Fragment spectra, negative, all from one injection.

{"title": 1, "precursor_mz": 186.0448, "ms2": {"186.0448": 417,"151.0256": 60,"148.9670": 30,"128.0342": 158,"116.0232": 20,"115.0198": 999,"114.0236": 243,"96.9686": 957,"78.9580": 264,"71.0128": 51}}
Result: Unassigned. Retention time: 0.6 min. Collision energy 40.

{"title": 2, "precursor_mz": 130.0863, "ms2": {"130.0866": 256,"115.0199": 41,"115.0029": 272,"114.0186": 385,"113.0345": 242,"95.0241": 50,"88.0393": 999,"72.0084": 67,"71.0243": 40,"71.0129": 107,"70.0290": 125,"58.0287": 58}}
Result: Likely formula C6H13NO2 ([M-H]-, ion C6H12NO2-). The spectrum may be mixed. Retention time: 0.6 min. Collision energy 40.
Peak formulas, by exact mass: 58.0287 = C2H4NO-; 70.0290 = C3H4NO-; 71.0129 = C3H3O2-; 72.0084 = C2H2NO2-; 88.0393 = C3H6NO2-; 130.0866 = C6H12NO2- (precursor)

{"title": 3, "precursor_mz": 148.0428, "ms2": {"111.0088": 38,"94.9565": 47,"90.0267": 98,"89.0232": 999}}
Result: Likely formula C5H9NO4 ([M-H]-, ion C5H8NO4-). The selected precursor is its M+2 isotope peak. Retention time: 0.7 min. Collision energy 40.

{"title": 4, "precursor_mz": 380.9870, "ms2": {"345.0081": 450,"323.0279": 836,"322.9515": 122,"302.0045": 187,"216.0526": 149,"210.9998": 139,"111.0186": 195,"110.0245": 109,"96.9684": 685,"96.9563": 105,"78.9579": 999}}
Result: Neutral losses: HCl to 345.0081. Retention time: 0.7 min. Collision energy 40.

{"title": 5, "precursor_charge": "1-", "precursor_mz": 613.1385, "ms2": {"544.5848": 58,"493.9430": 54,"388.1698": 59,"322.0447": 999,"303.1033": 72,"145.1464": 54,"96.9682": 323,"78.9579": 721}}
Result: [M-H]- of C20H31N4O16P, probably CMP-N-acetyl-beta-neuraminate, CC(=O)NC1C(O)CC(OP(=O)(O)OCC2OC(n3ccc(N)nc3=O)C(O)C2O)(C(=O)O)OC1C(O)C(O)CO. Retention time: 0.7 min. Collision energy 40.
Peak formulas, by exact mass: 78.9579 = O3P- metaphosphate; 96.9682 = H2O4P- dihydrogen phosphate; 388.1698 = C16H26N3O8-
Chance of each structure for C20H31N4O16P [M-H]-: CMP-N-acetyl-beta-neuraminate, CC(=O)NC1C(O)CC(OP(=O)(O)OCC2OC(n3ccc(N)nc3=O)C(O)C2O)(C(=O)O)OC1C(O)C(O)CO (75%); none of these (25%)

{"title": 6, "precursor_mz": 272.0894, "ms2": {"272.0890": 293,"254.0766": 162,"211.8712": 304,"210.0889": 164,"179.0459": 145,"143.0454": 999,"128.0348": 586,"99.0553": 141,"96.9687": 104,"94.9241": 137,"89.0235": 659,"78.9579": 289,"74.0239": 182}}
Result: Neutral losses: H2O to 254.0766, C5H7NO3 to 143.0454. Formula candidates: C10H14N3O6- (score 0.11, explains 60%). Retention time: 0.7 min. Collision energy 40.

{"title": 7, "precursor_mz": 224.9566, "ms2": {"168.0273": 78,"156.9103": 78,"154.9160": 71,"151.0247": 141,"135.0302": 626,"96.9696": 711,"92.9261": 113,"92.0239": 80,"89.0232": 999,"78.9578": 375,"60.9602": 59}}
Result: Not annotated. Retention time: 0.8 min. Collision energy 40.

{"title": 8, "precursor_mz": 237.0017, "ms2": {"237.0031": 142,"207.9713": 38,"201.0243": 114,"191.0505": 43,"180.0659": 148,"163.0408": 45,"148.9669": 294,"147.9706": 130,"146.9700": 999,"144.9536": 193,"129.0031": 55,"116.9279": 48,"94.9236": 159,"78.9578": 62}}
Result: Likely inorganic or metal-containing ion. Retention time: 0.8 min. Collision energy 40.

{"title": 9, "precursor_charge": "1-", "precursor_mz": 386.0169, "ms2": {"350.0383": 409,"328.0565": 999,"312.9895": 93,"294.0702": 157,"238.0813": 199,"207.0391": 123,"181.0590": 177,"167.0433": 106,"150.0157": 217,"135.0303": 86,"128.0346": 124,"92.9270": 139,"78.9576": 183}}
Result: Neutral losses: HCl to 350.0383. Retention time: 0.8 min. Collision energy 40.

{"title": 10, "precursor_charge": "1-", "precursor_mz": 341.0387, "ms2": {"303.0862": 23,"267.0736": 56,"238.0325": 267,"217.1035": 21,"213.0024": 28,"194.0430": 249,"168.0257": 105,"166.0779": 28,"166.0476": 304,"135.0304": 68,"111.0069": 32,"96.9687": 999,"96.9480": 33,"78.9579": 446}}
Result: No confident match or formula. Retention time: 1.0 min. Collision energy 40.

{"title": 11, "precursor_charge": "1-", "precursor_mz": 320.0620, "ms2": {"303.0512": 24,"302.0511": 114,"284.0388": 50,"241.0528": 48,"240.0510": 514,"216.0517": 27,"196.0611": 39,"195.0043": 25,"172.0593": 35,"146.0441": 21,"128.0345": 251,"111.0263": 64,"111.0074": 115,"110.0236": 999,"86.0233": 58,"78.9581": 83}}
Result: Unassigned. Retention time: 1.0 min. Collision energy 40.

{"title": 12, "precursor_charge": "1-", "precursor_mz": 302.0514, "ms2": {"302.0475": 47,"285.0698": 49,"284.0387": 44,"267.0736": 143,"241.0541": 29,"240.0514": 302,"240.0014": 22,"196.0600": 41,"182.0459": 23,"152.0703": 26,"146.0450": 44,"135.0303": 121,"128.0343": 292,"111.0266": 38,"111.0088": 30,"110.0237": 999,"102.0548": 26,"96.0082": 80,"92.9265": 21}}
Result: Ion formula probably C11H12NO9-. Another ion of the same compound would help confirm this. Retention time: 1.0 min. Collision energy 40.
Peak formulas, by exact mass: 96.0082 = C4H2NO2-; 110.0237 = C5H4NO2-; 128.0343 = C5H6NO3-; 146.0450 = C5H8NO4-; 196.0600 = C9H10NO4-; 284.0387 = C11H10NO8-; 302.0475 = C11H12NO9- (precursor)

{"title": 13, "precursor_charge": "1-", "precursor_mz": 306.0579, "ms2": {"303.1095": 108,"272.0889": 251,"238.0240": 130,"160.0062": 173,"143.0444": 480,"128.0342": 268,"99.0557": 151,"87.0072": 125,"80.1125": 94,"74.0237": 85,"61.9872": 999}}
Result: Unknown. The spectrum may be mixed. Retention time: 1.0 min. Collision energy 40.

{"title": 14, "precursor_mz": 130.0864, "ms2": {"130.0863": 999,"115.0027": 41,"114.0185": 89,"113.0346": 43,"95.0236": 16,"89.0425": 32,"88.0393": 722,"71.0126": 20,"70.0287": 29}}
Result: Likely formula C6H13NO2 ([M-H]-, ion C6H12NO2-). Retention time: 1.1 min. Collision energy 40.
Peak formulas, by exact mass: 88.0393 = C3H6NO2-; 130.0863 = C6H12NO2- (precursor)

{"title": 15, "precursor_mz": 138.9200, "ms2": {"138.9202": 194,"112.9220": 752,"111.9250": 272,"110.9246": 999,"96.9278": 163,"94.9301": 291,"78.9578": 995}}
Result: Likely inorganic or metal-containing ion. Retention time: 1.1 min. Collision energy 40.

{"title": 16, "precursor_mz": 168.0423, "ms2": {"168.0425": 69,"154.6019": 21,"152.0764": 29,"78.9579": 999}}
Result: Likely formula C4H12NO4P ([M-H]-, ion C4H11NO4P-). Retention time: 1.1 min. Collision energy 40.
Peak formulas, by exact mass: 78.9579 = O3P-; 168.0425 = C4H11NO4P- (precursor)
Chance of each structure for C4H12NO4P [M-H]-: Demanyl phosphate, CN(C)CCOP(=O)(O)O (25%); (2-amino-2-methylpropyl) dihydrogen phosphate, CC(C)(N)COP(=O)(O)O (6%); none of these (69%)

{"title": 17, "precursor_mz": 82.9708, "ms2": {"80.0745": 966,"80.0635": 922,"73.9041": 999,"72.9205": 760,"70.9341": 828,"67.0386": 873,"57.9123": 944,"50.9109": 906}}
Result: Likely inorganic or metal-containing ion. Retention time: 1.3 min. Collision energy 40.

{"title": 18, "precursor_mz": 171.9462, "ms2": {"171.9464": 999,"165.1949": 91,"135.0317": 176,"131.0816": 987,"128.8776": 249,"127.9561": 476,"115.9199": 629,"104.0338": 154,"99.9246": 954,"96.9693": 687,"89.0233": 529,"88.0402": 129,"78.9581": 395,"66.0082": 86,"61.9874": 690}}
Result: Likely inorganic or metal-containing ion. Retention time: 1.3 min. Collision energy 40.

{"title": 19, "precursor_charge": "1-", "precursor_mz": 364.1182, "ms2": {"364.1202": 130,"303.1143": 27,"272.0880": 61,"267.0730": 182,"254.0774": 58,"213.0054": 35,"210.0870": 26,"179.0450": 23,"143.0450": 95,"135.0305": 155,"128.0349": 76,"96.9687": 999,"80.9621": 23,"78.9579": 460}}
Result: No confident match or formula. Retention time: 1.4 min. Collision energy 40.

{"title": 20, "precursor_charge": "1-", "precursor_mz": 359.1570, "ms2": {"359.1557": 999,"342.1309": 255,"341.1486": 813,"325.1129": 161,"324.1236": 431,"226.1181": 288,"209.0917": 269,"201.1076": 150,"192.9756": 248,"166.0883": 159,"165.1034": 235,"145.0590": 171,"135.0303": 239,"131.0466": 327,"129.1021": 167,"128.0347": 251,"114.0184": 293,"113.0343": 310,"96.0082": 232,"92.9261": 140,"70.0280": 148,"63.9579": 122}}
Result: Unassigned. Retention time: 1.4 min. Collision energy 40.

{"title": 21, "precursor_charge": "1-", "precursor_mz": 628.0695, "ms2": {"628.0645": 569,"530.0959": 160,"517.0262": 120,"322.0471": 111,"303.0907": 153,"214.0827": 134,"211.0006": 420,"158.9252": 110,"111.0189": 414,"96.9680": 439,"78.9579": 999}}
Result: Likely formula C18H25N5O16P2 ([M-H]-, ion C18H24N5O16P2-). Retention time: 1.4 min. Collision energy 40.
Peak formulas, by exact mass: 78.9579 = O3P-; 96.9680 = H2O4P-; 111.0189 = C4H3N2O2-; 517.0262 = C17H17N3O12P2-•; 628.0645 = C18H24N5O16P2- (precursor)
Chance of each structure for C18H25N5O16P2 [M-H]-: Nc1ccn(C2OC(COP(=O)(O)O)C(OP(=O)(O)OCC3OC(n4ccc(=O)[nH]c4=O)C(O)C3O)C2O)c(=O)n1 (27%); Nc1ccn(C2OC(COP(=O)(O)OC3C(COP(=O)(O)O)OC(n4ccc(=O)[nH]c4=O)C3O)C(O)C2O)c(=O)n1 (19%); none of these (54%)

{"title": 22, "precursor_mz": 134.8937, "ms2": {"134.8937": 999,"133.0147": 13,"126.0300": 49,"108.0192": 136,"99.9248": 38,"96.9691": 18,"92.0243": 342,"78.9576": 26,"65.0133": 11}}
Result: Unknown. The spectrum may be mixed. Retention time: 1.4 min. Collision energy 40.

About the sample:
Organism or sample type: Homo sapiens
MS platform: Thermo Orbitrap Exploris 120
Study design: Whole blood metabolomics of patients with maple syrup urine disease (BCKDHA mutation), patients after liver transplantation, and healthy controls. The design compares disease and post-transplant groups with healthy controls in positive and negative ion modes.
Sample metadata: method: negative ion mode, C18; material: whole blood; chromatography: Reversed phase; ACQUITY UPLC BEH C18 (100 x 2.1mm,1.7um)
Project: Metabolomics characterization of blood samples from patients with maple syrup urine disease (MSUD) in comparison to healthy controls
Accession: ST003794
